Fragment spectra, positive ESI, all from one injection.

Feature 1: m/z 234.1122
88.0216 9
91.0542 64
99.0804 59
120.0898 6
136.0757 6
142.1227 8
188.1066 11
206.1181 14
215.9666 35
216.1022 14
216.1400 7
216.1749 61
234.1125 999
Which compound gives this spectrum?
Small ions: 136.0757 C8H10NO+, 99.0804 C6H11O+, 91.0542 C7H7+. Commonly read as 91.0542 (benzyl or tropylium), though other structures fit. RT = 213 s

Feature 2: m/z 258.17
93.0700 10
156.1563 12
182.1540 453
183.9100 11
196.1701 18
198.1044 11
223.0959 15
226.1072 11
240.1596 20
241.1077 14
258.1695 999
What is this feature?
No confident match or formula. RT = 224 s

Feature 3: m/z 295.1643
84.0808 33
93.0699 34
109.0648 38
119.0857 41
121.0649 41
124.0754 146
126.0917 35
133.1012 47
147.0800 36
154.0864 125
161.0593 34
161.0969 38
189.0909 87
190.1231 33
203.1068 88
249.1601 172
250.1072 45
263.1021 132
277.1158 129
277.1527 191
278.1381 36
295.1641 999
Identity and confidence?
Small ions: 154.0864 C8H12NO2+, 133.1012 C10H13+, 126.0917 C7H12NO+, 121.0649 C8H9O+, 119.0857 C9H11+, 109.0648 C7H9O+, 93.0699 C7H9+, 84.0808 C5H10N+. Commonly read as 84.0808 (lysine or pipecolate immonium), though other structures fit. RT = 235 s

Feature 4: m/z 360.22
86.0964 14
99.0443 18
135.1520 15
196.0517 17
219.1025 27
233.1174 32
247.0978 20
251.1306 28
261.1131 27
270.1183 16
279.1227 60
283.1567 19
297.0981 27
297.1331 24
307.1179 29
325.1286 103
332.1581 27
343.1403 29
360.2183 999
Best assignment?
Small ions: 99.0443 C5H7O2+, 86.0964 C5H12N+. RT = 256 s

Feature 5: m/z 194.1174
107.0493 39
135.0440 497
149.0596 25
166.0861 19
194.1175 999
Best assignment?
Small ions: 107.0493 C7H7O+. RT = 274 s

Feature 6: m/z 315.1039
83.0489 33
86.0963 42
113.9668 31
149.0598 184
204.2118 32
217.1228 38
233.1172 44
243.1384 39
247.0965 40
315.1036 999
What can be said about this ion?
Small ions: 86.0963 C5H12N+, 83.0489 C5H7O+. Commonly read as 86.0963 (leucine or isoleucine immonium), though other structures fit. RT = 284 s

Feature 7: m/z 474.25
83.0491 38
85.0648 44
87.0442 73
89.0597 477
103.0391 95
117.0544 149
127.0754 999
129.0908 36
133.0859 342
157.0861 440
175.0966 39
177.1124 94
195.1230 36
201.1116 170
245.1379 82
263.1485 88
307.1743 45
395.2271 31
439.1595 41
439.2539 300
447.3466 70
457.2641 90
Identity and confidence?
Small ions: 157.0861 C8H13O3+, 133.0859 C6H13O3+, 127.0754 C7H11O2+, 117.0544 C5H9O3+, 103.0391 C4H7O3+, 89.0597 C4H9O2+, 87.0442 C4H7O2+. Commonly read as 133.0859 (polyethylene glycol unit), 89.0597 (polyethylene glycol unit), though other structures fit. RT = 286 s

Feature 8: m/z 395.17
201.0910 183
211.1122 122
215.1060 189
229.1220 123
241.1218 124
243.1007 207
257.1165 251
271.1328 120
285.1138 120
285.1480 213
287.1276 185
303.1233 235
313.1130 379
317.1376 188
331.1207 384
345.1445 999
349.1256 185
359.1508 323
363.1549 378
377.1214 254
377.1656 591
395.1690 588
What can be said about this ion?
Not annotated. RT = 288 s

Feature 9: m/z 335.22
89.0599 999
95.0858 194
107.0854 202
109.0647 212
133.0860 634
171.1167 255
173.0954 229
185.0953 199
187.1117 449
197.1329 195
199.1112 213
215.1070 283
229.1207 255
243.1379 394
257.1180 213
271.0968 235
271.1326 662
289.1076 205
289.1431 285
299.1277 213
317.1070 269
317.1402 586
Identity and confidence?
Small ions: 171.1167 C13H15+, 133.0860 C6H13O3+, 109.0647 C7H9O+, 107.0854 C8H11+, 95.0858 C7H11+, 89.0599 C4H9O2+. Commonly read as 133.0860 (polyethylene glycol unit), 89.0599 (polyethylene glycol unit), though other structures fit. RT = 290 s

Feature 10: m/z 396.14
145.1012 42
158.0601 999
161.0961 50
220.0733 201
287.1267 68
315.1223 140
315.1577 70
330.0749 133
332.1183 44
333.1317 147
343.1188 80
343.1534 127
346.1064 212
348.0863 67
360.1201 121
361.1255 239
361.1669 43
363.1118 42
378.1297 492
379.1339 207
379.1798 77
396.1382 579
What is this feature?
No confident match or formula. RT = 292 s

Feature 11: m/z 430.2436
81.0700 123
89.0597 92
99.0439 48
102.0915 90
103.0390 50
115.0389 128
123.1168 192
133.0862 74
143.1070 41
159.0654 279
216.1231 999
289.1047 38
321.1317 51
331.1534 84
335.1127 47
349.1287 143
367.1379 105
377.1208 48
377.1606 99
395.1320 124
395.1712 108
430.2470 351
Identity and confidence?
Small ions: 159.0654 C7H11O4+, 133.0862 C6H13O3+, 123.1168 C9H15+, 115.0389 C5H7O3+, 103.0390 C4H7O3+, 102.0915 C5H12NO+, 89.0597 C4H9O2+, 81.0700 C6H9+. RT = 297 s

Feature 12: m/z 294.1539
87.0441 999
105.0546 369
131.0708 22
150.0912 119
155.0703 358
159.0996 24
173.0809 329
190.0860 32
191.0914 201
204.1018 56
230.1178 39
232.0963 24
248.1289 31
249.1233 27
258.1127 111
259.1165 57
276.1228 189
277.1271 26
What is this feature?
Small ions: 150.0912 C9H12NO+, 105.0546 C4H9O3+, 87.0441 C4H7O2+. RT = 302 s

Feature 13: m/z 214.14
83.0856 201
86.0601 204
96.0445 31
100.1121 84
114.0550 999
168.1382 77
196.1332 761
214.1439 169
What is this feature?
Small ions: 100.1121 C6H14N+. RT = 306 s

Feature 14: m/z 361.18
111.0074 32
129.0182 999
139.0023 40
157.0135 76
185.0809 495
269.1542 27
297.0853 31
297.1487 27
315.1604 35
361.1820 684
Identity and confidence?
Small ions: 157.0135 C6H5O5+. RT = 320 s

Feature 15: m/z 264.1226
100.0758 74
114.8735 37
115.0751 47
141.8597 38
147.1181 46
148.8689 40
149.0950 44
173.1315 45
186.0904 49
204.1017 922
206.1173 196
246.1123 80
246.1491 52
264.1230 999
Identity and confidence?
Small ions: 100.0758 C5H10NO+. RT = 322 s

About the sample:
Source given for the study: environmental samples
Acquired on: Q Exactive
Preparation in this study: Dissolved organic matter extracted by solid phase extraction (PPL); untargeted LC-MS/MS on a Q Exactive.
Extract: solid phase extraction PPL
Setting: coral reef incubation experiment
Material: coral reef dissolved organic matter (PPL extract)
Study: Coral reef DOM - REACTOME Hawaii 2017
